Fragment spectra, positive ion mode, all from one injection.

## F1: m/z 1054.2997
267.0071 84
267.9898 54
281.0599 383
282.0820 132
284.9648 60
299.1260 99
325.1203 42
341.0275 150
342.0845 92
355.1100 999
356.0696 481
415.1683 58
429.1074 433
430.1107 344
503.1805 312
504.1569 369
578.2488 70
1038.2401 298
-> Likely siloxane background ion. A better scan would help confirm this. RT = 1497 s

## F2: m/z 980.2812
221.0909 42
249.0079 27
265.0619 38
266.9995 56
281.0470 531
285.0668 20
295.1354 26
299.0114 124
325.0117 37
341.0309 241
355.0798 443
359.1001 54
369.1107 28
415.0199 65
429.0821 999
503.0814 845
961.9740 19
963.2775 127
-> Likely siloxane background ion. A better scan would help confirm this. RT = 1470 s

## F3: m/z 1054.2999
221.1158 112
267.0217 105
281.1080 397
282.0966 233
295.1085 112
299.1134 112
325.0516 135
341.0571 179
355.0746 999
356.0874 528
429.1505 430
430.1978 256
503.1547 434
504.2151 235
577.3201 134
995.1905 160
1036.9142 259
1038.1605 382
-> Likely siloxane background ion. A better scan would help confirm this. RT = 1511 s

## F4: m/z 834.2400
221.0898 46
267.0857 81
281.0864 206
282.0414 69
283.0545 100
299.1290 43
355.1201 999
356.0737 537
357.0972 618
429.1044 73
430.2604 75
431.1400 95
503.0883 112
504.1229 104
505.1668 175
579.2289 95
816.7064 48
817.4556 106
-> Likely siloxane background ion. A better scan would help confirm this. RT = 1412 s

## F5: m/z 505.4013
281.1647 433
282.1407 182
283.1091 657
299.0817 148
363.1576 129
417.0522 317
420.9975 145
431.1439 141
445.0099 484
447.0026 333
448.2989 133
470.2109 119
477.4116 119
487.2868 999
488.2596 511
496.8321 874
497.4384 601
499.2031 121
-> Best ion formula, uncertain: C30H53N2O4+. A better scan would help confirm this. Some main peaks are unassigned, so the spectrum may be mixed. RT = 1415 s

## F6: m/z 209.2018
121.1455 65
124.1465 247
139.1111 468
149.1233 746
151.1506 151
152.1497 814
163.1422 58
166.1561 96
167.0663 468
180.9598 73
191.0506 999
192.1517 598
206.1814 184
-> Ion formula C13H25N2+; adduct and structure open. A better scan would help confirm this. RT = 1503 s

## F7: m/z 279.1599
96.9034 20
140.9597 16
149.0241 999 C8H5O3+
150.9497 16
259.2233 19
279.1609 79 C16H23O4+ precursor
-> Likely formula C16H22O4 ([M+H]+, ion C16H23O4+). RT = 1412 s.
Chance of each structure for C16H22O4 [M+H]+: Octyl hydrogen phthalate, CCCCCCCCOC(=O)c1ccccc1C(=O)O 25%; Diisobutyl phthalate, CC(C)COC(=O)c1ccccc1C(=O)OCC(C)C 5%; Dibutyl phthalate, CCCCOC(=O)c1ccccc1C(=O)OCCCC 5%; other 65%

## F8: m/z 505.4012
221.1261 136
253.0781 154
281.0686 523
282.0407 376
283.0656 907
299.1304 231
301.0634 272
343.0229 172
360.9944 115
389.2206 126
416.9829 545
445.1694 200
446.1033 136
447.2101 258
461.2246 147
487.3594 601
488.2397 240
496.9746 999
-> Best ion formula, uncertain: C30H53N2O4+. A better scan would help confirm this. Some main peaks are unassigned, so the spectrum may be mixed. RT = 1434 s

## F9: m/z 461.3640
97.1008 17
140.8843 12
149.0240 999 C8H5O3+
161.0117 13
167.0363 25
177.0262 18
181.0834 23
255.1223 37
258.0558 13
269.1342 19
329.1571 16
329.1933 14
373.0582 12
442.7757 14
443.3423 14
-> Likely formula C29H48O4 ([M+H]+, ion C29H49O4+). A better scan would help confirm this. RT = 1492 s.
Chance of each structure for C29H48O4 [M+H]+: 1-O-decyl 2-O-undecyl benzene-1,2-dicarboxylate, CCCCCCCCCCCOC(=O)c1ccccc1C(=O)OCCCCCCCCCC 21%; 2-henicosoxycarbonylbenzoic acid, CCCCCCCCCCCCCCCCCCCCCOC(=O)c1ccccc1C(=O)O 10%; other 69%

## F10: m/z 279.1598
105.8680 20
133.1586 23
149.0240 999 C8H5O3+
168.0964 17
168.1382 18
279.1575 74 C16H23O4+ precursor
-> Likely formula C16H22O4 ([M+H]+, ion C16H23O4+). RT = 1505 s.
Chance of each structure for C16H22O4 [M+H]+: Octyl hydrogen phthalate, CCCCCCCCOC(=O)c1ccccc1C(=O)O 25%; Diisobutyl phthalate, CC(C)COC(=O)c1ccccc1C(=O)OCC(C)C 5%; Dibutyl phthalate, CCCCOC(=O)c1ccccc1C(=O)OCCCC 5%; other 65%

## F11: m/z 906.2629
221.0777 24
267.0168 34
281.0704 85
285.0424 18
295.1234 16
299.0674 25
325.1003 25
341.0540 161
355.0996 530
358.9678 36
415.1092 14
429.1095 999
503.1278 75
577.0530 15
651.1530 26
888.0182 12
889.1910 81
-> Likely siloxane background ion. A better scan would help confirm this. RT = 1440 s

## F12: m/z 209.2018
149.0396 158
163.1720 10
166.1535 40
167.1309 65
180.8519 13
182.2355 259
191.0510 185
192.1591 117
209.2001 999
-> Ion formula C13H25N2+; adduct and structure open. A better scan would help confirm this. RT = 1513 s

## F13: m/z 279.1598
149.0240 999 C8H5O3+
251.9274 15
279.1575 89 C16H23O4+ precursor
-> Likely formula C16H22O4 ([M+H]+, ion C16H23O4+). A better scan would help confirm this. RT = 1455 s.
Chance of each structure for C16H22O4 [M+H]+: Dibutyl phthalate, CCCCOC(=O)c1ccccc1C(=O)OCCCC 27%; Diisobutyl phthalate, CC(C)COC(=O)c1ccccc1C(=O)OCC(C)C 6%; Octyl hydrogen phthalate, CCCCCCCCOC(=O)c1ccccc1C(=O)O 6%; other 61%

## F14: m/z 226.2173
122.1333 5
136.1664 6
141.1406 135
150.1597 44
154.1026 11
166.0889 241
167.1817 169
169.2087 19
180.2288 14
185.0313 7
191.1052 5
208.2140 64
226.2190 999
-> Best ion formula, uncertain: C14H28NO+. A better scan would help confirm this. RT = 1451 s

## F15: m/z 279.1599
132.8848 15
149.0240 999 C8H5O3+
199.8742 15
218.1296 18
219.1892 17
-> Likely formula C16H22O4 ([M+H]+, ion C16H23O4+). RT = 1515 s.
Chance of each structure for C16H22O4 [M+H]+: Dibutyl phthalate, CCCCOC(=O)c1ccccc1C(=O)OCCCC 26%; Diisobutyl phthalate, CC(C)COC(=O)c1ccccc1C(=O)OCC(C)C 5%; Octyl hydrogen phthalate, CCCCCCCCOC(=O)c1ccccc1C(=O)O 5%; other 64%

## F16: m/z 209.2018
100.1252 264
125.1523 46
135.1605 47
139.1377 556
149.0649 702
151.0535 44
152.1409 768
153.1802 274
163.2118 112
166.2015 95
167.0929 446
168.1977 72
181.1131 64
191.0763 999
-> Ion formula C13H25N2+; adduct and structure open. A better scan would help confirm this. RT = 1449 s

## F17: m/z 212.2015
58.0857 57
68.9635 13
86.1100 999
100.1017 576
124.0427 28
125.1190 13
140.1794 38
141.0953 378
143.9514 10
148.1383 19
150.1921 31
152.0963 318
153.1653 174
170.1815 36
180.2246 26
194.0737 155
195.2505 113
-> Ion formula C13H26NO+; adduct and structure open. A better scan would help confirm this. RT = 1491 s

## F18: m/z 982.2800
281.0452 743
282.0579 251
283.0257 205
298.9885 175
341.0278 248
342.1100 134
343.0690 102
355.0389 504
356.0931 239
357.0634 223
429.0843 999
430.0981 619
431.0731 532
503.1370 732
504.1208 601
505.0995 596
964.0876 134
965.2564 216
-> Likely siloxane background ion. A better scan would help confirm this. RT = 1470 s

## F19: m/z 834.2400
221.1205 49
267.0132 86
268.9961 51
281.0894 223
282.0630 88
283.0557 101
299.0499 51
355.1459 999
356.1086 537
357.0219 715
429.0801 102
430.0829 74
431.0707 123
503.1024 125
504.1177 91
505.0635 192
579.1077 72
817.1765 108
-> Likely siloxane background ion. A better scan would help confirm this. RT = 1403 s

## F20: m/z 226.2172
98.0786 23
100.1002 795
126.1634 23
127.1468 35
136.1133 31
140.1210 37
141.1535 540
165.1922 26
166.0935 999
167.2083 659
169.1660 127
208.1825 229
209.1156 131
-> Best ion formula, uncertain: C14H28NO+. A better scan would help confirm this. RT = 1517 s

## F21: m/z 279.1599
97.8715 14
98.9768 17
149.0239 999 C8H5O3+
221.1201 20
279.1569 80 C16H23O4+ precursor
-> Likely formula C16H22O4 ([M+H]+, ion C16H23O4+). Likely class: Benzene and substituted derivatives. RT = 1473 s.
Chance of each structure for C16H22O4 [M+H]+: Octyl hydrogen phthalate, CCCCCCCCOC(=O)c1ccccc1C(=O)O 25%; Diisobutyl phthalate, CC(C)COC(=O)c1ccccc1C(=O)OCC(C)C 5%; Dibutyl phthalate, CCCCOC(=O)c1ccccc1C(=O)OCCCC 5%; other 65%

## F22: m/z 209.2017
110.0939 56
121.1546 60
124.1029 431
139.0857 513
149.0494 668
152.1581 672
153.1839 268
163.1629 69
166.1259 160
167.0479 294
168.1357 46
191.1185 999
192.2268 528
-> Ion formula C13H25N2+; adduct and structure open. A better scan would help confirm this. RT = 1430 s

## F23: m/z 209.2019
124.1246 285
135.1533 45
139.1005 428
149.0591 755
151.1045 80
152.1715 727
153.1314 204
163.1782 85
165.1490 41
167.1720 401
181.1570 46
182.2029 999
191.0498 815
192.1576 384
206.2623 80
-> Ion formula C13H25N2+; adduct and structure open. A better scan would help confirm this. RT = 1402 s

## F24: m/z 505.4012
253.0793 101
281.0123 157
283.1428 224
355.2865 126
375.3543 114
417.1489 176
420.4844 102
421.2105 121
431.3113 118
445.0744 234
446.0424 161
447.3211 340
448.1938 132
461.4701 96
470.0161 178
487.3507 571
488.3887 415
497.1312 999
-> Best ion formula, uncertain: C30H53N2O4+. A better scan would help confirm this. RT = 1506 s

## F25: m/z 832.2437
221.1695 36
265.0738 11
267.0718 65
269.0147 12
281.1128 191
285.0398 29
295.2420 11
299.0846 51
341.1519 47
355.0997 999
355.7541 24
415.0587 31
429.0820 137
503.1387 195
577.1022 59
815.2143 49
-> Likely siloxane background ion. A better scan would help confirm this. RT = 1401 s

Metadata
Acquired on: LTQ Velos ETD
Sample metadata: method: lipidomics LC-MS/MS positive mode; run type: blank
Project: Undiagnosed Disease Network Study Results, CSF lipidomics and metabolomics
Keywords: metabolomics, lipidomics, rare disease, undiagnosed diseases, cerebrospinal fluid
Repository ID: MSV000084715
